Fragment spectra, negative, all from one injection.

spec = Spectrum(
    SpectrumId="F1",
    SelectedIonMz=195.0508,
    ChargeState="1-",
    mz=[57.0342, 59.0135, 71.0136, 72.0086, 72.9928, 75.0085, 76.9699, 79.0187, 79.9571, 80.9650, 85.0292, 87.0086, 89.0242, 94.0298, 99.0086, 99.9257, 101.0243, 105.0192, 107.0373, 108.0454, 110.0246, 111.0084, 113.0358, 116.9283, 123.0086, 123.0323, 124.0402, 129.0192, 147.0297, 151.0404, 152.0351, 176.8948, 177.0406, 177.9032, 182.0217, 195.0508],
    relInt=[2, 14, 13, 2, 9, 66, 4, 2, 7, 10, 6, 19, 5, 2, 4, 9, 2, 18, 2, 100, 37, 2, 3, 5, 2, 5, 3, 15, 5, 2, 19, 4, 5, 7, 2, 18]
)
Ion formula C6H11O7-; adduct and structure open. Observed at 13.9 min. CE 77.

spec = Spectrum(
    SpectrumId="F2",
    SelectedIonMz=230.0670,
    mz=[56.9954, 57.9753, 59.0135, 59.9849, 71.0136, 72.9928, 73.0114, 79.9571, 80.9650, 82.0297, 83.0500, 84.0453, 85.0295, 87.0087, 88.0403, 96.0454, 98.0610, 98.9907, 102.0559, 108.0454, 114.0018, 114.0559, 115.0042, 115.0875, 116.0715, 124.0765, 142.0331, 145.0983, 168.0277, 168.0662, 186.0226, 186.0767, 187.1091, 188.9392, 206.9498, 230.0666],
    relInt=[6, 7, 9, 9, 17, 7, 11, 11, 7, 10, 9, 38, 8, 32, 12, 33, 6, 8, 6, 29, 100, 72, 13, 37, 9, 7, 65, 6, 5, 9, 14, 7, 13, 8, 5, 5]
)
Best ion formula, uncertain: C9H12NO6-. The spectrum may be mixed. Observed at 13.9 min. CE 77.

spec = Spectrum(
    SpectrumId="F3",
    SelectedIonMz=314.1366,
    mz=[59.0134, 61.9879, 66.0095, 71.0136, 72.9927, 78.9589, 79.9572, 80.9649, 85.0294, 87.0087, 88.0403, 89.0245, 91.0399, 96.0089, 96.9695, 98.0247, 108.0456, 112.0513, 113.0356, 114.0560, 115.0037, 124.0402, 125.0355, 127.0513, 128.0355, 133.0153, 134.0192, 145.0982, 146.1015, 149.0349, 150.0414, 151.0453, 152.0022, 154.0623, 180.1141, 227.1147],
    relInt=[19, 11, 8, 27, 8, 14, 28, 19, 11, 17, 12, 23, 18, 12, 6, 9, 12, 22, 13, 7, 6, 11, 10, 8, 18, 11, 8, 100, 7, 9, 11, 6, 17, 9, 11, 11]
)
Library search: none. Formula: undetermined. By mass alone: 154.0623 C6H8N3O2-, 145.0982 C6H13N2O2-, 128.0355 C5H6NO3-, 127.0513 C5H7N2O2-, 125.0355 C5H5N2O2-, 124.0402 C6H6NO2-, 115.0037 C4H3O4-, 114.0560 C5H8NO2-, 113.0356 C4H5N2O2-, 112.0513 C4H6N3O-, 108.0456 C6H6NO-, 98.0247 C4H4NO2-, 96.0089 C4H2NO2-, 91.0399 C3H7O3-, 89.0245 C3H5O3-, 88.0403 C3H6NO2-, 87.0087 C3H3O3-, 85.0294 C4H5O2-, 72.9927 C2HO3-, 71.0136 C3H3O2-, 59.0134 C2H3O2-. The spectrum may be mixed. Observed at 13.9 min. CE 77.

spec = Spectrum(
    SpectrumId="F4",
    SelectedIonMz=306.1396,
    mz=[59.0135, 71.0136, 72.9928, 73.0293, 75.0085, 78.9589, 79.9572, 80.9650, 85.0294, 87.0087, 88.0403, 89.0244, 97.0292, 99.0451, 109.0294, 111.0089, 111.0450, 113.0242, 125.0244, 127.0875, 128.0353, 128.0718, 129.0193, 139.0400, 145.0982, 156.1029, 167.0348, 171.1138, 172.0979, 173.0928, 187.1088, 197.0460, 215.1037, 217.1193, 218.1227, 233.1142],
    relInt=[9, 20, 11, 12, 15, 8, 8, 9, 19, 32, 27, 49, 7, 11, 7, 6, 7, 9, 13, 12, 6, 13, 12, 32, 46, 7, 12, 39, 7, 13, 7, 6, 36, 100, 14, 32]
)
Best ion formula, uncertain: C12H21N2O7-. The selected precursor is its M+1 isotope peak. Confidence 0.71. The spectrum may be mixed. Observed at 13.9 min. CE 77.

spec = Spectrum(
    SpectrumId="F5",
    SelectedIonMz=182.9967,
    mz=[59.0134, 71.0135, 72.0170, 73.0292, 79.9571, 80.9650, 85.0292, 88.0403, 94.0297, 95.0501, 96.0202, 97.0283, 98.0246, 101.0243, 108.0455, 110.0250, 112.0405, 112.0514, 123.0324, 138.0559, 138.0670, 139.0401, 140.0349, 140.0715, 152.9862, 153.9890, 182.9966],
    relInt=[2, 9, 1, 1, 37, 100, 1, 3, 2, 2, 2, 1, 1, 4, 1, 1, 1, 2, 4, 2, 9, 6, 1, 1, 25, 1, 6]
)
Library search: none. Ranked ion formulas (unconfirmed): C4H7O6S- (58% of fragment height). Top candidate: [M-H]- of C4H8O6S. Under C4H7O6S-: main product ions: 152.9862 C3H5O5S-, 101.0243 C4H5O3-, 80.9650 HO3S-, 71.0135 C3H3O2-. Precursor loses CH2O to 152.9862. Observed at 13.9 min. CE 77.

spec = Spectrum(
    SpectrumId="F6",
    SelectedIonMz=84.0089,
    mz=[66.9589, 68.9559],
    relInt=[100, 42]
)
Best ion formula, uncertain: C3H2NO2-. Observed at 14.0 min. CE 77.

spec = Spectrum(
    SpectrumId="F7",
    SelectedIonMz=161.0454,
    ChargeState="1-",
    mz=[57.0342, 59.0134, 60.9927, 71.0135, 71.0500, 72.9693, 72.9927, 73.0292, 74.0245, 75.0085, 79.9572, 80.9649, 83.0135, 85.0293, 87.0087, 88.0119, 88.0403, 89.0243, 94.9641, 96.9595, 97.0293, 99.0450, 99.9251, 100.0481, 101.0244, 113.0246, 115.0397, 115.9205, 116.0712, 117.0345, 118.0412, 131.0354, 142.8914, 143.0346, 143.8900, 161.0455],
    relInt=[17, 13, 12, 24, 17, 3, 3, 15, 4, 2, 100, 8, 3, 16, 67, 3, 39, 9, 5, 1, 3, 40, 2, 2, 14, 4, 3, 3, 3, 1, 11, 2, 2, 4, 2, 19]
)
Ion formula C6H9O5-; adduct and structure open. Confidence 1.00. Observed at 14.0 min. CE 77.
Peaks: m/z 161.0455 precursor; m/z 143.0346 C6H7O4- (loss of H2O); m/z 113.0246 C5H5O3- (loss of CH4O2); m/z 101.0244 C4H5O3- (loss of C2H4O2); m/z 99.0450 C5H7O2- (loss of CH2O3); m/z 89.0243 C3H5O3- (loss of C3H4O2); m/z 87.0087 C3H3O3- (loss of C3H6O2); m/z 85.0293 C4H5O2- (loss of C2H4O3); m/z 73.0292 C3H5O2- (loss of C3H4O3); m/z 71.0500 C4H7O- (loss of C2H2O4); m/z 71.0135 C3H3O2- (loss of C3H6O3); m/z 60.9927 CHO3-; m/z 59.0134 C2H3O2-; m/z 57.0342 C3H5O-

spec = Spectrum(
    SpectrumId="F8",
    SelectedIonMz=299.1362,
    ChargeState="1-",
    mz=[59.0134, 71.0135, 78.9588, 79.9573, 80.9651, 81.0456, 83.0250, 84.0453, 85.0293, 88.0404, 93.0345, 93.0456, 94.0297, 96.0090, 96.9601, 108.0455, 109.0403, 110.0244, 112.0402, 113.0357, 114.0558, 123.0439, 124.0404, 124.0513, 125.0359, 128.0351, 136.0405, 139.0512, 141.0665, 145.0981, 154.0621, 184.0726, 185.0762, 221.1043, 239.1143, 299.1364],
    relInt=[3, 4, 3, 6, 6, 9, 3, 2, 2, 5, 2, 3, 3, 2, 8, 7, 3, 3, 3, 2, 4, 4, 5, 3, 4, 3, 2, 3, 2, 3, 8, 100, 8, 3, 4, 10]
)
Best ion formula, uncertain: C12H19N4O5-. Confidence 0.84. Observed at 14.0 min. CE 77.
Peaks: m/z 299.1364 precursor; m/z 184.0726 C7H10N3O3-; m/z 154.0621 C6H8N3O2-; m/z 124.0404 C6H6NO2-; m/z 114.0558 C5H8NO2-; m/z 108.0455 C6H6NO-; m/z 88.0404 C3H6NO2-; m/z 81.0456 C4H5N2-; m/z 71.0135 C3H3O2-
Ranked candidates for C12H20N4O5 [M-H]-: Gln-Gly-Pro, NC(=O)CCC(N)C(=O)NCC(=O)N1CCCC1C(=O)O: 0.10; Gly-Gln-Pro, NCC(=O)NC(CCC(N)=O)C(=O)N1CCCC1C(=O)O: 0.06; CC(NC(=O)CN)C(=O)NCC(=O)N1CCCC1C(=O)O (in silico): 0.05; CC(N)C(=O)NCC(=O)NCC(=O)N1CCCC1C(=O)O (in silico): 0.03; something else: 0.76

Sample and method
Organism listed for the study: Mus musculus
Mass spectrometer: Thermo Q Exactive Orbitrap
Preparation in this study: Stool homogenized in 50% acetonitrile, extracted with cold methanol containing labelled internal standards; 10 uL injected on HILIC (ZIC-pHILIC) LC-MS, Q Exactive Orbitrap, full scan with polarity switching, 85-1275 m/z; IDEOM processing.
Run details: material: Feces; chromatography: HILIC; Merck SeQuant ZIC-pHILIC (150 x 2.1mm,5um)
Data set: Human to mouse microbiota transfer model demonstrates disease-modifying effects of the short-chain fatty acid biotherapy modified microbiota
